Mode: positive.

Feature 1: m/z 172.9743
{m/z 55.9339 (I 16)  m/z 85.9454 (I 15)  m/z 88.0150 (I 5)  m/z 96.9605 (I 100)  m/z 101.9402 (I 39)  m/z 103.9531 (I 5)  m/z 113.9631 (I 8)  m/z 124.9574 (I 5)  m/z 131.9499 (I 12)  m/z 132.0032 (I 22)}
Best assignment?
Likely inorganic or metal-containing ion. Retention time: 0.1 min.

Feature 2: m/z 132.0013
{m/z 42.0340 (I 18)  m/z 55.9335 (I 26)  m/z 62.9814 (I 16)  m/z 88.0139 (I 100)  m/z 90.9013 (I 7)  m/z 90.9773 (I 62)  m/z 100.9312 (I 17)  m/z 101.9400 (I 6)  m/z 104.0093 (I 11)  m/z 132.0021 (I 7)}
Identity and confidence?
Likely inorganic or metal-containing ion. A better scan would help confirm this. Retention time: 0.3 min.

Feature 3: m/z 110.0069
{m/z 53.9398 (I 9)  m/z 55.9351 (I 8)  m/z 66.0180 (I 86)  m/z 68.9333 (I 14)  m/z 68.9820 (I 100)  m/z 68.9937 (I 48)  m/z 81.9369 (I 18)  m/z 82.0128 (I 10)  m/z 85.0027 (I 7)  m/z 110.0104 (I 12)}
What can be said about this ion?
Likely inorganic or metal-containing ion. A better scan would help confirm this. Retention time: 0.4 min.

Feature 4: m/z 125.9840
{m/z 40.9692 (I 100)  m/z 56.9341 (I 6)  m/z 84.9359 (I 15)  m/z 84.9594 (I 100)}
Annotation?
Likely inorganic or metal-containing ion. Retention time: 0.4 min.

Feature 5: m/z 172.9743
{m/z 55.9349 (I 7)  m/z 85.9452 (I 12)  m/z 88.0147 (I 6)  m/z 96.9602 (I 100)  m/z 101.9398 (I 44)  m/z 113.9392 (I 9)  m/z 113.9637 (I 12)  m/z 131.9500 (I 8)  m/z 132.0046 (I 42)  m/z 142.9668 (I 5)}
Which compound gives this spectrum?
Likely inorganic or metal-containing ion. Retention time: 0.5 min.

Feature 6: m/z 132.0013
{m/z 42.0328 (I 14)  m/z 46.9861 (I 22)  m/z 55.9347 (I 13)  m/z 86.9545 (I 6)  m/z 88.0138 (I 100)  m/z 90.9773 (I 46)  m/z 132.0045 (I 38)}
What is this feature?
Likely inorganic or metal-containing ion. A better scan would help confirm this. Retention time: 0.7 min.

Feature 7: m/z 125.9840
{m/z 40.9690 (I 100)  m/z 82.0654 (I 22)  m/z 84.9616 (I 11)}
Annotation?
Likely inorganic or metal-containing ion. A better scan would help confirm this. Retention time: 0.8 min.

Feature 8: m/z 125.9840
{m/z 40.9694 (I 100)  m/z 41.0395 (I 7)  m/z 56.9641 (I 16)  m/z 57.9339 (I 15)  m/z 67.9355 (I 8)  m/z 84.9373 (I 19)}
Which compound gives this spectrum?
Likely inorganic or metal-containing ion. Retention time: 0.9 min.

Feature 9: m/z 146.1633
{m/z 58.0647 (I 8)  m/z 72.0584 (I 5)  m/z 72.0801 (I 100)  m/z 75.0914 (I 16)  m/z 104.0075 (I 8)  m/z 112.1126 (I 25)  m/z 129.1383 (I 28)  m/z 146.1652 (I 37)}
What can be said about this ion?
Fragments with one fitting formula: 129.1383 C7H17N2+, 75.0914 C3H11N2+, 72.0801 C4H10N+, 58.0647 C3H8N+. Retention time: 0.9 min.

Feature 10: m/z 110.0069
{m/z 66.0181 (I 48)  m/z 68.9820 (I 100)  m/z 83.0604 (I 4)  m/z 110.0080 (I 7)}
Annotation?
Likely inorganic or metal-containing ion. A better scan would help confirm this. Retention time: 1.0 min.

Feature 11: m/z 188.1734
{m/z 58.0649 (I 65) [C3H8N+]  m/z 72.0442 (I 32) [C3H6NO+]  m/z 72.0806 (I 72) [C4H10N+]  m/z 84.0807 (I 32) [C5H10N+]  m/z 100.0753 (I 28) [C5H10NO+ loss of C4H12N2]  m/z 112.1117 (I 46) [C7H14N+ loss of C2H8N2O]  m/z 114.0910 (I 100) [C6H12NO+ loss of C3H10N2]  m/z 131.1176 (I 5) [C6H15N2O+ loss of C3H7N]  m/z 171.1489 (I 54) [C9H19N2O+ loss of NH3]  m/z 188.1759 (I 14) [C9H22N3O+ (precursor)]}
Which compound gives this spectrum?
[M+H]+ of C9H21N3O; a weak lead is N8-Acetylspermidine, CC(=O)NCCCCNCCCN or something close to it. Likely class: Carboximidic acids and derivatives. Retention time: 1.0 min.
Possible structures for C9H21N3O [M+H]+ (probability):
N8-Acetylspermidine, CC(=O)NCCCCNCCCN, p=10%
N1-Acetylspermidine, CC(=O)NCCCNCCCCN, p=5%
none of these, p=85%

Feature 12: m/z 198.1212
{m/z 60.0810 (I 36) [C3H10N+]  m/z 95.0608 (I 88) [C5H7N2+]  m/z 154.1344 (I 100) [C8H16N3+ loss of CO2]  m/z 198.1242 (I 50) [C9H16N3O2+ (precursor)]}
Which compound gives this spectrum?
Likely formula C9H15N3O2 ([M+H]+, ion C9H16N3O2+). Retention time: 1.0 min.
Possible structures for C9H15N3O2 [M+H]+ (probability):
Hercynine, C[N+](C)(C)C(Cc1cnc[nH]1)C(=O)[O-], p=16%
none of these, p=84%

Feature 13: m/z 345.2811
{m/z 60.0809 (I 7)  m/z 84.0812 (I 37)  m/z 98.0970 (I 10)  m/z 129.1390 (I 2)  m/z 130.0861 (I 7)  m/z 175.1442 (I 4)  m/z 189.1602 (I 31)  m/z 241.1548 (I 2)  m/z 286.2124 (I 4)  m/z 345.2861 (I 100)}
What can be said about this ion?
Fragments with one fitting formula: 129.1390 C7H17N2+, 98.0970 C6H12N+, 84.0812 C5H10N+, 60.0809 C3H10N+. Retention time: 1.0 min.

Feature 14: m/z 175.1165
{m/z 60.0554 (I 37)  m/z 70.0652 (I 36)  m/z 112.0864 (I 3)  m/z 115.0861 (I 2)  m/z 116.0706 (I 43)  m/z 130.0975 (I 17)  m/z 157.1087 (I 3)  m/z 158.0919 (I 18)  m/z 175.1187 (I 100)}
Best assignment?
Fragments with one fitting formula: 112.0864 C5H10N3+. Retention time: 1.0 min.

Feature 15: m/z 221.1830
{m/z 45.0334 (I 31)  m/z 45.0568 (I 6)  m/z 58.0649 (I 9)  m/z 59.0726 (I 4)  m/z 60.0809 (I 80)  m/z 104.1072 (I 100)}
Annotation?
No confident match or formula. Retention time: 1.1 min.

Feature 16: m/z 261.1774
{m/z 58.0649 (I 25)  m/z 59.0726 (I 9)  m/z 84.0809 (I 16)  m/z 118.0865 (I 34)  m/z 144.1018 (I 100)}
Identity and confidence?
Fragments with one fitting formula: 58.0649 C3H8N+. Retention time: 1.1 min.

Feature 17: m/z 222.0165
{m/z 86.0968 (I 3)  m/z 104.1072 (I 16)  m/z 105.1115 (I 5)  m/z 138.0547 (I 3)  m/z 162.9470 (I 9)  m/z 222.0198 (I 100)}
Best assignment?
Unassigned. Retention time: 1.1 min.

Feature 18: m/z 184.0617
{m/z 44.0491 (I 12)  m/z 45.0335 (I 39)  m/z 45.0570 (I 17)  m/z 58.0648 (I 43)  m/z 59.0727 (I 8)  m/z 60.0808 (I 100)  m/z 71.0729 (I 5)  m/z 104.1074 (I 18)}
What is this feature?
Fragments with one fitting formula: 58.0648 C3H8N+, 45.0335 C2H5O+, 44.0491 C2H6N+. Retention time: 1.2 min.

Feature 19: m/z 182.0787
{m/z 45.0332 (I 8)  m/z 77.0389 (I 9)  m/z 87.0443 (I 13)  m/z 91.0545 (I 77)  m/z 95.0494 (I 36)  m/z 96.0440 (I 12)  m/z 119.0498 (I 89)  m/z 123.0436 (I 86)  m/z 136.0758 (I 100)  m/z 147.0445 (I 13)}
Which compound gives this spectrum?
Fragments with one fitting formula: 87.0443 C4H7O2+, 45.0332 C2H5O+. Retention time: 1.3 min.

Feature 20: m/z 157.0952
{m/z 70.0652 (I 16) [C4H8N+ loss of C3H5NO2]  m/z 115.0865 (I 100) [C5H11N2O+ loss of C2H2O]  m/z 139.0862 (I 5) [C7H11N2O+ loss of H2O]  m/z 157.0972 (I 13) [C7H13N2O2+ (precursor)]}
Identity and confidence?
Likely formula C7H12N2O2 ([M+H]+, ion C7H13N2O2+). Retention time: 1.4 min.

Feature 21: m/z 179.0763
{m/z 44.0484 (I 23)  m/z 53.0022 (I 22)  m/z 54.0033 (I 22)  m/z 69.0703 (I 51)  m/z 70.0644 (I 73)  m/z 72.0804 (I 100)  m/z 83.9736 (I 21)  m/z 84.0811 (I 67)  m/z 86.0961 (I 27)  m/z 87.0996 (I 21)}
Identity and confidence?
Fragments with one fitting formula: 44.0484 C2H6N+. Retention time: 1.4 min.

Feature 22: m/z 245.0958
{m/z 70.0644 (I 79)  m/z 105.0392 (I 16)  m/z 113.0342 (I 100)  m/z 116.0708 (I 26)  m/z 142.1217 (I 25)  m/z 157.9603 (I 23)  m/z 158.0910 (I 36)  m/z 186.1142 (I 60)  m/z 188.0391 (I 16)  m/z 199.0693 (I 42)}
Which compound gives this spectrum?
Fragments with one fitting formula: 116.0708 C5H10NO2+, 113.0342 C4H5N2O2+, 70.0644 C4H8N+. Retention time: 1.4 min.

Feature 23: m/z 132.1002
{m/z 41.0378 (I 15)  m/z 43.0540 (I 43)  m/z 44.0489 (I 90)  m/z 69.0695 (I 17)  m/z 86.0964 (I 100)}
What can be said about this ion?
Mass differences fit C3H9NO2 to 41.0378. Fragments with one fitting formula: 86.0964 C5H12N+, 69.0695 C5H9+, 44.0489 C2H6N+, 43.0540 C3H7+, 41.0378 C3H5+. Retention time: 1.4 min.

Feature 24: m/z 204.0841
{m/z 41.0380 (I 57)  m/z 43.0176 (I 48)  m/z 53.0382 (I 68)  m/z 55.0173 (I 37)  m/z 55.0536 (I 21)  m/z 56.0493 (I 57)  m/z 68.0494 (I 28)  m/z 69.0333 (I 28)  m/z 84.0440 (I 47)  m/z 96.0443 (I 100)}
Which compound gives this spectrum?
Fragments with one fitting formula: 68.0494 C4H6N+, 55.0536 C4H7+, 53.0382 C4H5+, 41.0380 C3H5+. Formula candidates: C6H15NNaO5+ 0.13. Retention time: 1.4 min.

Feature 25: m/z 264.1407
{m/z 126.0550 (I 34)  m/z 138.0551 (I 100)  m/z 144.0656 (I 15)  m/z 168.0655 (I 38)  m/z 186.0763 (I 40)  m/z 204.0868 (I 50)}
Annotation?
Unassigned. Retention time: 1.5 min.

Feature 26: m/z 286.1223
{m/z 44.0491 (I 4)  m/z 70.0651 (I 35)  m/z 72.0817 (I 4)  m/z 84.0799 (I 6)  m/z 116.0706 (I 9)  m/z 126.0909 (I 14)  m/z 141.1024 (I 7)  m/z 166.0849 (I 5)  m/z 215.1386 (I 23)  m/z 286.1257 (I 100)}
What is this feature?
Fragments with one fitting formula: 141.1024 C7H13N2O+, 116.0706 C5H10NO2+, 84.0799 C5H10N+, 72.0817 C4H10N+, 70.0651 C4H8N+, 44.0491 C2H6N+. Retention time: 1.5 min.

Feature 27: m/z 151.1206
{m/z 43.0539 (I 42) [C3H7+]  m/z 55.0548 (I 7) [C4H7+ loss of C5H8N2]  m/z 66.0180 (I 13)  m/z 68.9821 (I 25)  m/z 81.0446 (I 23) [C4H5N2+ loss of C5H10]  m/z 94.0654 (I 15) [C6H8N+ loss of C3H7N]  m/z 95.0735 (I 6)  m/z 121.0756 (I 5) [C7H9N2+ loss of C2H6]  m/z 136.0992 (I 51) [C8H12N2+•]  m/z 151.1223 (I 100) [C9H15N2+ (precursor)]}
Annotation?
Likely formula C9H14N2 ([M+H]+, ion C9H15N2+). Retention time: 1.6 min.
Possible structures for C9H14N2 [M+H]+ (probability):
3,5-diethyl-2-methylpyrazine, CCc1cnc(C)c(CC)n1, p=21%
Diethylmethyl pyrazine, CCc1ncc(C)nc1CC, p=20%
2-ethyl-3,5,6-trimethylpyrazine, CCc1nc(C)c(C)nc1C, p=8%
2-ethyl-3-propan-2-ylpyrazine, CCc1nccnc1C(C)C, p=3%
none of these, p=48%

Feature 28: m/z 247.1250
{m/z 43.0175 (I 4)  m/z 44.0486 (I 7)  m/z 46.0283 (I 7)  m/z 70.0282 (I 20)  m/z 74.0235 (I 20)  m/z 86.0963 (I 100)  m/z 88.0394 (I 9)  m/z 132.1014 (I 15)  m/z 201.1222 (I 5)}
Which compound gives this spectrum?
Fragments with one fitting formula: 86.0963 C5H12N+, 44.0486 C2H6N+. Formula candidates: C14H19N2S+ 0.13. Retention time: 1.7 min.

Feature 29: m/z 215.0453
{m/z 125.0711 (I 14) [C6H9N2O+ loss of C2H2O2S]  m/z 169.0608 (I 100) [C7H9N2O3+ loss of CH2S]  m/z 215.0475 (I 30) [C8H11N2O3S+ (precursor)]}
Annotation?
Likely formula C8H10N2O3S ([M+H]+, ion C8H11N2O3S+). Retention time: 1.9 min.
Possible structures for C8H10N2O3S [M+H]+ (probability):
4-(5-nitrothiophen-2-yl)morpholine, O=[N+]([O-])c1ccc(N2CCOCC2)s1, p=9%
CC1CC([N+](=O)[O-])=C2SCCN2C1=O, p=4%
none of these, p=87%

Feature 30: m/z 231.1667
{m/z 72.0806 (I 100) [C4H10N+]  m/z 86.0962 (I 6) [C5H12N+]  m/z 132.1017 (I 13) [C6H14NO2+ loss of C5H9NO]  m/z 137.9983 (I 5)  m/z 156.0116 (I 10)  m/z 185.0382 (I 9)  m/z 213.0325 (I 10)  m/z 231.1697 (I 15) [C11H23N2O3+ (precursor)]}
Best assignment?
Likely formula C11H22N2O3 ([M+H]+, ion C11H23N2O3+). Likely class: Carboxylic acids and derivatives. Retention time: 1.9 min.

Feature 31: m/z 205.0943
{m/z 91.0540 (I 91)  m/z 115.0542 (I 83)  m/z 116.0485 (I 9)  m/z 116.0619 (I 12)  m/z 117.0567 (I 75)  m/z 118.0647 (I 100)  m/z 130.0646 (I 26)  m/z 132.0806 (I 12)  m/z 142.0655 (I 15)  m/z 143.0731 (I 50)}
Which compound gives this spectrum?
Fragments with one fitting formula: 91.0540 C7H7+. Retention time: 2.0 min.

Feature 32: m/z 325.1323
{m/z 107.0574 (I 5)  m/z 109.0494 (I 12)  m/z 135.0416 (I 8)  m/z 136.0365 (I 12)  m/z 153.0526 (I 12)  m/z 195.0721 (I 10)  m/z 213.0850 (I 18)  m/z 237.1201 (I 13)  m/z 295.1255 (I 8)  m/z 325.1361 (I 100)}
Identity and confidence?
No annotation. Retention time: 2.0 min.

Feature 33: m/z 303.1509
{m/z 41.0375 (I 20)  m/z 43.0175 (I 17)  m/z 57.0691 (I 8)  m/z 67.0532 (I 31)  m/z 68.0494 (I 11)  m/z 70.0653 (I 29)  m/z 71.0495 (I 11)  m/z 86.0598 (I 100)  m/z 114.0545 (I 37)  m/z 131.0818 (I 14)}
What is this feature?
Fragments with one fitting formula: 86.0598 C4H8NO+, 71.0495 C4H7O+, 70.0653 C4H8N+, 68.0494 C4H6N+, 57.0691 C4H9+, 43.0175 C2H3O+, 41.0375 C3H5+. Retention time: 2.1 min.

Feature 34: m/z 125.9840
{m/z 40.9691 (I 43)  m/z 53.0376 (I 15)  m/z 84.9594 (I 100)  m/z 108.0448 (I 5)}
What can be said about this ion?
Likely inorganic or metal-containing ion. A better scan would help confirm this. Retention time: 2.1 min.

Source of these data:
Species: Penicillium atrosanguineum
Acquired on: 6545 Q-TOF LC/MS
Preparation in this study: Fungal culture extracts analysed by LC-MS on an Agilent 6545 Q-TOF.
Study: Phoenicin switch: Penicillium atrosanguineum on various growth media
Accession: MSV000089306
